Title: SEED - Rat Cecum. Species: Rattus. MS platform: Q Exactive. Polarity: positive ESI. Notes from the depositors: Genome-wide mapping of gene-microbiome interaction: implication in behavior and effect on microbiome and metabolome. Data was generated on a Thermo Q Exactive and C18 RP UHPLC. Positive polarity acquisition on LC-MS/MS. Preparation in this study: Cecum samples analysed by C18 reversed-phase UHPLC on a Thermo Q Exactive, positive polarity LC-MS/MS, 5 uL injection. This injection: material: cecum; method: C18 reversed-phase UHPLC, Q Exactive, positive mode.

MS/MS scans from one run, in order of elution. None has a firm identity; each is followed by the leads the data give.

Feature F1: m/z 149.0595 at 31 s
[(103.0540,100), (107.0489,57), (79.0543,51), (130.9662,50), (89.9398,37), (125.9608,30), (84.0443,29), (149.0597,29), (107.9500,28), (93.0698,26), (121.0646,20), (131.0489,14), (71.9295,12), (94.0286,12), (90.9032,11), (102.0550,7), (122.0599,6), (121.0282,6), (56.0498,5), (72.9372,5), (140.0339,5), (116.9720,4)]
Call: Precursor loses H2O to 131.0489, CO to 121.0646, C2H2O to 107.0489, CH2O2 to 103.0540. Assigned ions: 107.0489 C7H7O+, 103.0540 C8H7+, 93.0698 C7H9+, 79.0543 C6H7+. Likely formula C9H8O2 ([M+H]+, ion C9H9O2+). Confidence 0.87.

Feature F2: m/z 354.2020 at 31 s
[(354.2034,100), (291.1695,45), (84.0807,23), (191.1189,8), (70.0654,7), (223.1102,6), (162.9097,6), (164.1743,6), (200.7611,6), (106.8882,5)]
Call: Low-mass fragments fit 84.0807 C5H10N+, 70.0654 C4H8N+. Possible markers: 84.0807 (lysine or pipecolate immonium), 70.0654 (proline immonium). Tentative formulas, best first: C17H28N3O5+ 0.24.

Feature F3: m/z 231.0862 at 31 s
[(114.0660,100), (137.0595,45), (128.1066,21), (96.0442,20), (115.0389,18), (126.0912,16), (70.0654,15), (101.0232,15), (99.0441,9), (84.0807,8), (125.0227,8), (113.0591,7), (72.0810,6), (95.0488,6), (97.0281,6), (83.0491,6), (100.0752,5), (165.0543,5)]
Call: Low-mass fragments fit 137.0595 C8H9O2+, 114.0660 C4H8N3O+, 96.0442 C5H6NO+.

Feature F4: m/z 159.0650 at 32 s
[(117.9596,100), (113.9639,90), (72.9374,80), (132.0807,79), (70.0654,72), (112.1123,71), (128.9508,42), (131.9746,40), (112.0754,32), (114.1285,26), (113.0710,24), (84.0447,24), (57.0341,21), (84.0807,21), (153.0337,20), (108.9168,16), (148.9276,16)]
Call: Likely inorganic or metal-containing ion. This scan alone may not settle the call. Confidence 0.78.

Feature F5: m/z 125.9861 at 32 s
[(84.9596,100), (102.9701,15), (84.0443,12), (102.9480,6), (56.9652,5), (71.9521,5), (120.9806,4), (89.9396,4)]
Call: Reads as calcium adduct ion (CaC3H4NO2+). Confidence 0.65.

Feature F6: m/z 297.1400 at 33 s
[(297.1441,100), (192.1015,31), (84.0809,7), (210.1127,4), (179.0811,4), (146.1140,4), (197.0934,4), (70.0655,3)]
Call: Low-mass fragments fit 84.0809 C5H10N+, 70.0655 C4H8N+. Possible markers: 84.0809 (lysine or pipecolate immonium).

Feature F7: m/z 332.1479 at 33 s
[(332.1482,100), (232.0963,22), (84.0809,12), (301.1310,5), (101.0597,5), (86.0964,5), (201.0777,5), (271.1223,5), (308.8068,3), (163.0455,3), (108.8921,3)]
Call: Best ion formula, uncertain: C18H22NO5+. This scan alone may not settle the call. Confidence 0.81.
Candidates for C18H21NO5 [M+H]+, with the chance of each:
  0.24 Undulatine, COc1c2c(cc3c1OCO3)C13CCN(C2)C1CC(OC)C1OC13
  0.76 other

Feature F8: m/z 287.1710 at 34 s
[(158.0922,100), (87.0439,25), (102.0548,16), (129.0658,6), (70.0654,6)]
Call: Best ion formula, uncertain: C12H23N4O4+. This ion alone may not settle the call. Confidence 0.81.

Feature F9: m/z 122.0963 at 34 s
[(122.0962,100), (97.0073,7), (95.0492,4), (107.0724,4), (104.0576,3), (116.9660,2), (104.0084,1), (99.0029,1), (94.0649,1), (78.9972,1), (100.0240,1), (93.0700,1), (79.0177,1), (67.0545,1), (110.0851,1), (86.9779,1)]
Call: Precursor loses C2H4 to 94.0649. Peaks explained: 94.0649 C6H8N+, 93.0700 C7H9+. Best ion formula, uncertain: C8H12N+.

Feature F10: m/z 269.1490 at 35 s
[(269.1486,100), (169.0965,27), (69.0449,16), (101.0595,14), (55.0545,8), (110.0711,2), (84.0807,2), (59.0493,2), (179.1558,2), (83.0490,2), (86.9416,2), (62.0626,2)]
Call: Best ion formula, uncertain: C13H21N2O4+. This ion alone may not settle the call. Confidence 0.88.

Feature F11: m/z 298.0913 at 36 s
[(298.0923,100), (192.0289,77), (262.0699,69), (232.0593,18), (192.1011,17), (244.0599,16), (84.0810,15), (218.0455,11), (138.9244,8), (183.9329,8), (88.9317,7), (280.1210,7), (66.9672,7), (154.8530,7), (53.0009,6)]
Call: Precursor loses 2 H2O to 262.0699, 3 H2O to 244.0599. Assigned ions: 262.0699 C13H12NO5+, 244.0599 C13H10NO4+, 232.0593 C12H10NO4+, 192.1011 C11H14NO2+, 192.0289 C9H6NO4+, 84.0810 C5H10N+. Likely formula C13H15NO7 ([M+H]+, ion C13H16NO7+). Confidence 0.84.

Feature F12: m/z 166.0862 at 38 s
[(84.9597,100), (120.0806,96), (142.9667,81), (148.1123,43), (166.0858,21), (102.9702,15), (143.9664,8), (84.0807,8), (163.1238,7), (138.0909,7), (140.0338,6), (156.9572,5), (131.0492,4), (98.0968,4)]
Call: Precursor loses CH2O2 to 120.0806. Main product ions: 138.0909 C8H12NO+, 131.0492 C9H7O+, 120.0806 C8H10N+, 84.0807 C5H10N+. The ion is C9H12NO2+. Much of the strong signal is not assigned to this ion.

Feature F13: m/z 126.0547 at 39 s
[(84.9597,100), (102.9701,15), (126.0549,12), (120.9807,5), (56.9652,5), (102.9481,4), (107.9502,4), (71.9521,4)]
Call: The ion is C6H8NO2+. This scan alone may not settle the call. Much of the strong signal is not assigned to this ion.

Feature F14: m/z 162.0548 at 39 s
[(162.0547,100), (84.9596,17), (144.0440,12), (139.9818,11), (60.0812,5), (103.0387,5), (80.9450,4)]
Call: Precursor loses H2O to 144.0440. The ion is C9H8NO2+.

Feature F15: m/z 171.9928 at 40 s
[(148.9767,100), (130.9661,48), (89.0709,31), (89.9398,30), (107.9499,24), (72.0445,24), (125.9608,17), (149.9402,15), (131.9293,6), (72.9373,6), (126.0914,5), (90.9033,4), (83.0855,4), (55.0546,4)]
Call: Likely inorganic or metal-containing ion. Confidence 0.80.
